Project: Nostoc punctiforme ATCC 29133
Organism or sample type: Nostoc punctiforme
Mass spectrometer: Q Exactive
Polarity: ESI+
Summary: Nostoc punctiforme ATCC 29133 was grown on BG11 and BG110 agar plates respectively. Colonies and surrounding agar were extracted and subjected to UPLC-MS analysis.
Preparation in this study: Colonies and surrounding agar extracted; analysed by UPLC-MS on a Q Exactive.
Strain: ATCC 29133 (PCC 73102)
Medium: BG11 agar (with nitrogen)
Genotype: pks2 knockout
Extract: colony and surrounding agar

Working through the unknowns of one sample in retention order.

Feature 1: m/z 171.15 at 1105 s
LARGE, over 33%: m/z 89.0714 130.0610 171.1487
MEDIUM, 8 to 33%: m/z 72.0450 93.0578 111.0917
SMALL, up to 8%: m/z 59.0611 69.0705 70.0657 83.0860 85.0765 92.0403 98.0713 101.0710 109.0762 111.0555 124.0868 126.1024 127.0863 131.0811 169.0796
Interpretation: Low-mass fragments fit 111.0917 C6H11N2+, 89.0714 C3H9N2O+, 72.0450 C3H6NO+.

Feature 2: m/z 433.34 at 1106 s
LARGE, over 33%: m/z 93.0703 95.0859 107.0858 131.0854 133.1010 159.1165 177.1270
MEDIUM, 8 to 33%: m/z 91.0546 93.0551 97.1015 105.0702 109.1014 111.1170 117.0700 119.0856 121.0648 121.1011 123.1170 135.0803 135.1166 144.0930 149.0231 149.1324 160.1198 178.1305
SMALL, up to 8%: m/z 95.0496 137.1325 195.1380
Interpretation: Low-mass fragments fit 131.0854 C10H11+, 107.0858 C8H11+, 95.0859 C7H11+.

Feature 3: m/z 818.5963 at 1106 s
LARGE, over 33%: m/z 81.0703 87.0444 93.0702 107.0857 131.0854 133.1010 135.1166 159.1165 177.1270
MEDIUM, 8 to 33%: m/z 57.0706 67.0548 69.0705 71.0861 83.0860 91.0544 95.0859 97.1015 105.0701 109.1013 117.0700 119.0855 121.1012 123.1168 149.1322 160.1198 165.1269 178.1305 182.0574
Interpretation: Low-mass fragments fit 107.0857 C8H11+, 93.0702 C7H9+, 87.0444 C4H7O2+.
